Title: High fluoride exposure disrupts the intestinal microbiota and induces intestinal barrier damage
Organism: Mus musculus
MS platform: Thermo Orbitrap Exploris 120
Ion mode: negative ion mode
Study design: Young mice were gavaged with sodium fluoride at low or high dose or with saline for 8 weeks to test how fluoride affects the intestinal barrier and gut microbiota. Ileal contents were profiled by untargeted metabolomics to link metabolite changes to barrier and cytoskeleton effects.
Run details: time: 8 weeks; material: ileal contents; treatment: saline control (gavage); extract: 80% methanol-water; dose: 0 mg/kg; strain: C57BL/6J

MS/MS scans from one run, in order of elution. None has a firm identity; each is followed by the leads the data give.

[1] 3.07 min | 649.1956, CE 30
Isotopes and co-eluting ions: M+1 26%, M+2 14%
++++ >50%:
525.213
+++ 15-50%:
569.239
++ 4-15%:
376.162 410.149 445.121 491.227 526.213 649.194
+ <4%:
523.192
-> Neutral losses: SO3 to 569.239. Tentative formulas, best first: C22H42N4O12PS2- (92% of fragment height). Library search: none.

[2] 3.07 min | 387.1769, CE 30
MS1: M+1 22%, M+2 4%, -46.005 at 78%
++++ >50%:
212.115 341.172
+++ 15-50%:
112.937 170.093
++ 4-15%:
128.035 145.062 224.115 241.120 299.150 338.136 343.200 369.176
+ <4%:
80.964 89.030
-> Neutral losses: CH2O2 to 341.172. No confident formula. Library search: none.

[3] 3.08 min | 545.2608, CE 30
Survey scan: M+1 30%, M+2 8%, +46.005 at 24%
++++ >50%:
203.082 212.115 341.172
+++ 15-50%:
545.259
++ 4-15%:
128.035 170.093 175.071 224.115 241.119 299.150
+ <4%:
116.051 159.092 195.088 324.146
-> No confident formula. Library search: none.

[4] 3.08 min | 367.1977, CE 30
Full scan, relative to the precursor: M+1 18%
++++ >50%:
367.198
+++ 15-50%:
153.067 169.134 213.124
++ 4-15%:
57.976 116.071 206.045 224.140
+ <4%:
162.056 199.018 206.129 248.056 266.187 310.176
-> Best ion formula, uncertain: C17H27N4O5-.
Assigned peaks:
116.071 C5H10NO2-
153.067 C7H9N2O2-
162.056 C9H8NO2-
169.134 C9H17N2O- loss of C8H10N2O4
206.045 C10H8NO4- loss of C7H19N3O
206.129 C11H16N3O- loss of C6H11NO4
213.124 C10H17N2O3- loss of C7H10N2O2
224.140 C11H18N3O2- loss of C6H9NO3
266.187 C14H24N3O2- loss of C3H3NO3
310.176 C15H24N3O4- loss of C2H3NO
367.198 precursor
Candidates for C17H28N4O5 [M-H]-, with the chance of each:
CCCC(NC(=O)C1CCCN1C(=O)C1CCCN1C(=O)CN)C(=O)O (in silico): 5%
CC(C)C(NC(=O)C1CCCN1C(=O)CNC(=O)C1CCCN1)C(=O)O (in silico): 5%
CC(C)C(NC(=O)C1CCCN1C(=O)C1CCCN1C(=O)CN)C(=O)O (in silico): 3%
none of these: 87%

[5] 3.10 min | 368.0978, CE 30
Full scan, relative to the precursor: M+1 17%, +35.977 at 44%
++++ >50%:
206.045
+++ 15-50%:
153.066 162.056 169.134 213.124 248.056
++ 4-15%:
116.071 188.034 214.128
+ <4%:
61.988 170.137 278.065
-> Neutral losses: C6H10O5 to 206.045, C6H12O6 to 188.034. No confident formula. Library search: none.

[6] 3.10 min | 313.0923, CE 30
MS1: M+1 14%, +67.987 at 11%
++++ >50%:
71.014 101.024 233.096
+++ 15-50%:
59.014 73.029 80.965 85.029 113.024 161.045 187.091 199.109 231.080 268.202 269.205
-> C14H17O8-; most likely C14H18O8 as [M-H]-. No structure assigned.
Assigned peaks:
59.014 C2H3O2-
71.014 C3H3O2-
73.029 C3H5O2-
85.029 C4H5O2-
101.024 C4H5O3-
113.024 C5H5O3-
161.045 C6H9O5- loss of C8H8O3
Candidates, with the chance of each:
Mandelic acid O-Glucopyranoside, O=C(O)C(OC1OC(CO)C(O)C(O)C1O)c1ccccc1 as [M-H]-: 48%
O=C(O)Cc1ccc(OC2OC(CO)C(O)C(O)C2O)cc1 as [M-H]-: 4%
OCC1OC2OC(c3ccccc3)OC2C(O)C1O as [M+HCOO]-: 3%
none of these: 45%

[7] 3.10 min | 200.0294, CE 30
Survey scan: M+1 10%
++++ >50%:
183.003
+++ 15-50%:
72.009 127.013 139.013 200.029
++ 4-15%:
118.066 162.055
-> Composition C9H9ClNO2-; not identified further. What was isolated is the M+2 isotope of that ion.

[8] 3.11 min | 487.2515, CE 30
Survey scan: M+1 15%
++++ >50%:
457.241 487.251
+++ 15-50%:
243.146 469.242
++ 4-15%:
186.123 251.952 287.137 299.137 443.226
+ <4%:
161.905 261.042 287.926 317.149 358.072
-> C20H35N6O8-; most likely C20H36N6O8 as [M-H]-. No structure assigned.
Assigned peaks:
243.146 C10H19N4O3-
443.226 C18H31N6O7- loss of C2H4O
457.241 C19H33N6O7- loss of CH2O
469.242 C20H33N6O7- loss of H2O
487.251 precursor

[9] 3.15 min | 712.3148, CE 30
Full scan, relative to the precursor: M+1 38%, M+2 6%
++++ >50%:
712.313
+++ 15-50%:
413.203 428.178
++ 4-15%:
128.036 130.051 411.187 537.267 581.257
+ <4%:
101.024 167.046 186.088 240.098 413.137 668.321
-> No confident formula. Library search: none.

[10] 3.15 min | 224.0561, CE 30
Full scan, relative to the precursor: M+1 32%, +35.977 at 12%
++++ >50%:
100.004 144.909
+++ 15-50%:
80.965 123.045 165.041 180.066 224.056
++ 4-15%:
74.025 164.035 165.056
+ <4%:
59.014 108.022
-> Neutral losses: CO2 to 180.066. No confident formula. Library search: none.

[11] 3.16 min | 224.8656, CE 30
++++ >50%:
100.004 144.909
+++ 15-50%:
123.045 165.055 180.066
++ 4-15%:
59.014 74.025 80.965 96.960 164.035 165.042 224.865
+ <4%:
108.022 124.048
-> Likely inorganic or metal-containing ion. A better scan would help confirm this. The spectrum may be mixed.

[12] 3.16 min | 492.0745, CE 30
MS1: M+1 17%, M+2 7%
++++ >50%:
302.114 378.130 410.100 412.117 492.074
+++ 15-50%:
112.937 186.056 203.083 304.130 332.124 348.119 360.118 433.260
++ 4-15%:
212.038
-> Neutral losses: SO3 to 412.117. Tentative formulas, best first: C17H22N3O10S2- (83% of fragment height). Top candidate: [M-H]- of C17H23N3O10S2. Assuming C17H22N3O10S2-: main product ions: 412.117 C17H22N3O7S-, 378.130 C17H20N3O7-, 348.119 C16H18N3O6-, 332.124 C16H18N3O5-, 304.130 C15H18N3O4-, 302.114 C15H16N3O4-, 212.038 C9H10NO3S-, 203.083 C11H11N2O2-, 112.937 HO3S2-. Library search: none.

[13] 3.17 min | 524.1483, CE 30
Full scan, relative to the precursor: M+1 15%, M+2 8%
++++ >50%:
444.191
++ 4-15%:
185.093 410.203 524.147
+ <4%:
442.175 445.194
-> Neutral losses: SO3 to 444.191. Tentative formulas, best first: C28H31NO3PS2- (91% of fragment height). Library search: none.

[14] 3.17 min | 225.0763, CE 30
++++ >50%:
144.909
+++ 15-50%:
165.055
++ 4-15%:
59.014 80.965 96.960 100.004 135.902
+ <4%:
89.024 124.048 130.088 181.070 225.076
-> No confident formula. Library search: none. The spectrum may be mixed.

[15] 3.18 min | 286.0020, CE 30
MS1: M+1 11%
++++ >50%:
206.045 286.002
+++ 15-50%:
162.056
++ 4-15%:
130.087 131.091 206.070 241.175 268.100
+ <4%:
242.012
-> C10H8NO7S-; most likely C9H7NO5S as [M+HCOO]-. No structure assigned. Another ion of the same compound would help confirm this.
Assigned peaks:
162.056 C9H8NO2- loss of CO5S
206.045 C10H8NO4- loss of SO3
286.002 precursor

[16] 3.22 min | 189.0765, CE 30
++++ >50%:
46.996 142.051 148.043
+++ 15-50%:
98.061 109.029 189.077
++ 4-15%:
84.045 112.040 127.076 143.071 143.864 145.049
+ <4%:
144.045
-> Best ion formula, uncertain: C8H13O5-. A better scan would help confirm this. Much of the strong signal is not assigned to this ion. The spectrum may be mixed.

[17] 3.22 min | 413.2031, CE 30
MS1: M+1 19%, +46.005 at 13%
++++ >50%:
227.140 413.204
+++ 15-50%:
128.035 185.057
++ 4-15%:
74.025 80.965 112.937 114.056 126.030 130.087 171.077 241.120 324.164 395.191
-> Best ion formula, uncertain: C18H29N4O7-.
Assigned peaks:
74.025 C2H4NO2-
114.056 C5H8NO2-
126.030 C4H4N3O2-
128.035 C5H6NO3-
130.087 C6H12NO2-
171.077 C7H11N2O3-
185.057 C7H9N2O4-
227.140 C11H19N2O3- loss of C7H10N2O4
241.120 C11H17N2O4- loss of C7H12N2O3
413.204 precursor
Candidates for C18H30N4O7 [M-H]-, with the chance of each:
CCC(C)C(NC(=O)C1CCCN1C(=O)CNC(=O)C(N)CCC(=O)O)C(=O)O (in silico): 4%
CC(C)CC(NC(=O)C1CCCN1C(=O)C(CCC(=O)O)NC(=O)CN)C(=O)O (in silico): 3%
CC(C)CC(NC(=O)C1CCCN1C(=O)CNC(=O)C(N)CCC(=O)O)C(=O)O (in silico): 3%
none of these: 90%

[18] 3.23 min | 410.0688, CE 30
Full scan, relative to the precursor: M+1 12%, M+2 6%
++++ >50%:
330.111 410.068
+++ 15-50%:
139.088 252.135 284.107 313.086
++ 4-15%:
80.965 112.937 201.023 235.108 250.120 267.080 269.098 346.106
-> Neutral losses: SO3 to 330.111. Tentative formulas, best first: C13H20N3O8S2- (89% of fragment height). Top candidate: [M-H]- of C13H21N3O8S2. Assuming C13H20N3O8S2-: assigned ions: 346.106 C13H20N3O6S-, 330.111 C13H20N3O5S-, 313.086 C13H17N2O5S-, 284.107 C12H18N3O3S-, 269.098 C8H17N2O8-, 267.080 C12H15N2O3S-, 252.135 C12H18N3O3-, 250.120 C12H16N3O3-, 235.108 C12H15N2O3-, 201.023 C8H9O4S-, 139.088 C7H11N2O-, 112.937 HO3S2-, 80.965 HO3S-. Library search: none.

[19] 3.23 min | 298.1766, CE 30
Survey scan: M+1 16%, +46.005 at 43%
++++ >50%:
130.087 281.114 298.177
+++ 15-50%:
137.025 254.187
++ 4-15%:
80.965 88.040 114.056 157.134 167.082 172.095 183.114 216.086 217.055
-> C14H24N3O4-; most likely C14H25N3O4 as [M-H]-. No structure assigned. A better scan would help confirm this.
Assigned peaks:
88.040 C3H6NO2-
114.056 C5H8NO2- loss of C9H16N2O2
130.087 C6H12NO2- loss of C8H12N2O2
137.025 C7H5O3- loss of C7H19N3O
157.134 C8H17N2O- loss of C6H7NO3
167.082 C8H11N2O2- loss of C6H13NO2
183.114 C9H15N2O2- loss of C5H9NO2
254.187 C13H24N3O2- loss of CO2
298.177 precursor

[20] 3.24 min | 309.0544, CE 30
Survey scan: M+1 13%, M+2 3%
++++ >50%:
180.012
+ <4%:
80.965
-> Best ion formula, uncertain: C13H13N2O5S-.
Assigned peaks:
180.012 C8H6NO2S- loss of C5H7NO3

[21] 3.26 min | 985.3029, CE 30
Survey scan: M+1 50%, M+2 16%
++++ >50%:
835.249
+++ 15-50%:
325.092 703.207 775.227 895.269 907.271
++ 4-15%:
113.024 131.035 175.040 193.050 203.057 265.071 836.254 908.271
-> Best ion formula, uncertain: C40H57O28-.
Assigned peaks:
113.024 C5H5O3-
131.035 C5H7O4-
175.040 C10H7O3-
193.050 C10H9O4-
265.071 C13H13O6-
325.092 C15H17O8-
703.207 C30H39O19-
775.227 C33H43O21-
835.249 C35H47O23- loss of C5H10O5
895.269 C37H51O25- loss of C3H6O3
907.271 C38H51O25- loss of C2H6O3

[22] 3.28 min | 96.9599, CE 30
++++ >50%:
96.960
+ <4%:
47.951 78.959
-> Composition HO4S-; not identified further. May be an in-source fragment.

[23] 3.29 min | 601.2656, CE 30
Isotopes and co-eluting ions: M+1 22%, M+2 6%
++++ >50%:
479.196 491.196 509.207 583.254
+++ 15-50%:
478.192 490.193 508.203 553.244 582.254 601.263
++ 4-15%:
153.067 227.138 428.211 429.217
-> Neutral losses: H2O to 583.254. No confident formula. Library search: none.

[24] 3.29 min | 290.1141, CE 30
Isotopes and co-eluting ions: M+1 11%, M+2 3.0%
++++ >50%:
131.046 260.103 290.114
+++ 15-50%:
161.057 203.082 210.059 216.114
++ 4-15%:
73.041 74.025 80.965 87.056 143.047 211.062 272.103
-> Tentatively NC(CO)C(=O)NC(Cc1c[nH]c2ccccc12)C(=O)O or a related isomer (C14H17N3O4, [M-H]-).
Assigned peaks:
73.041 C2H5N2O-
74.025 C2H4NO2-
87.056 C3H7N2O-
131.046 C4H7N2O3- loss of C10H9NO
143.047 C5H7N2O3- loss of C9H9NO
161.057 C5H9N2O4- loss of C9H7N
203.082 C11H11N2O2- loss of C3H5NO2
216.114 C12H14N3O- loss of C2H2O3
260.103 C13H14N3O3- loss of CH2O
272.103 C14H14N3O3- loss of H2O
290.114 precursor
Candidates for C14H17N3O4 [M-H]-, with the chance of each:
NC(CO)C(=O)NC(Cc1c[nH]c2ccccc12)C(=O)O: 67%
none of these: 33%

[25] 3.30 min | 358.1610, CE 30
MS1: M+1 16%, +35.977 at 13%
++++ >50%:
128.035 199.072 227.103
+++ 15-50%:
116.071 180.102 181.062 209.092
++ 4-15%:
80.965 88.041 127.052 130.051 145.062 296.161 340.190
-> C15H24N3O7-; most likely C15H25N3O7 as [M-H]-. No structure assigned. A better scan would help confirm this.
Assigned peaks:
88.041 C3H6NO2-
116.071 C5H10NO2-
127.052 C5H7N2O2-
128.035 C5H6NO3-
130.051 C5H8NO3-
145.062 C5H9N2O3-
180.102 C10H14NO2- loss of C5H10N2O5
181.062 C8H9N2O3- loss of C7H15NO4
199.072 C8H11N2O4- loss of C7H13NO3
209.092 C10H13N2O3- loss of C5H11NO4
227.103 C10H15N2O4- loss of C5H9NO3
296.161 C14H22N3O4- loss of CH2O3

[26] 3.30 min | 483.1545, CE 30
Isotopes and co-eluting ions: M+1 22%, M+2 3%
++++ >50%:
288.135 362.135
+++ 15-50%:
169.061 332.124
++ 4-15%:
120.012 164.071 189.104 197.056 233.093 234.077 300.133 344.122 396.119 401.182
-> Tentative formulas, best first: C26H25F2N2O3S- (100% of fragment height); C20H27N4O8S- (100% of fragment height). Top candidate: [M-H]- of C26H26F2N2O3S. Assuming C26H25F2N2O3S-: peaks explained: 401.182 C26H23F2N2-, 396.119 C26H16F2NO-, 362.135 C23H18F2NO-, 332.124 C22H16F2N-, 234.077 C10H14F2NOS-, 197.056 C6H11F2N2OS-, 164.071 C9H10NO2-, 120.012 C3H6NO2S-. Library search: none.

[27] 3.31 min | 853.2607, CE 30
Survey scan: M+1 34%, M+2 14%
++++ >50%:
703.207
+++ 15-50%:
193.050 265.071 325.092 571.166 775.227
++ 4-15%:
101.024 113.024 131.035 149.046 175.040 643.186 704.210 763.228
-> No confident formula. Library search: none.

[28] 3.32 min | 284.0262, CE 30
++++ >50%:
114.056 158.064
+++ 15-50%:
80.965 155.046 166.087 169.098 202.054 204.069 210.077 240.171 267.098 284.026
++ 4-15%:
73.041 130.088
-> Best ion formula, uncertain: C8H14NO6S2-. A better scan would help confirm this. The spectrum may be mixed.
Assigned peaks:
80.965 HO3S-
114.056 C5H8NO2- loss of C3H6O4S2
130.088 C6H12NO2- loss of C2H2O4S2
158.064 C7H12NOS- loss of CH2O5S
202.054 C8H12NO3S- loss of H2O3S
204.069 C8H14NO3S- loss of SO3
284.026 precursor
Candidates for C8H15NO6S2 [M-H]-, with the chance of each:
3-methyl-2-[(2-sulfosulfanylacetyl)amino]pentanoic acid, CCC(C)C(NC(=O)CSS(=O)(=O)O)C(=O)O: 17%
none of these: 83%

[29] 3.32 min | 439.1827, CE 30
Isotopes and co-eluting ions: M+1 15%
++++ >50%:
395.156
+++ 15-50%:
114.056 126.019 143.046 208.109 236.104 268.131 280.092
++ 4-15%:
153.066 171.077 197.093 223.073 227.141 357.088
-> Best ion formula, uncertain: C19H27N4O8-. Another ion of the same compound would help confirm this.
Assigned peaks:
114.056 C5H8NO2-
126.019 C5H4NO3-
143.046 C5H7N2O3-
153.066 C7H9N2O2-
171.077 C7H11N2O3-
197.093 C9H13N2O3-
208.109 C10H14N3O2-
223.073 C10H11N2O4-
236.104 C11H14N3O3-
268.131 C14H20O5-•
280.092 C12H14N3O5- loss of C7H13NO3
395.156 C17H23N4O7- loss of C2H4O
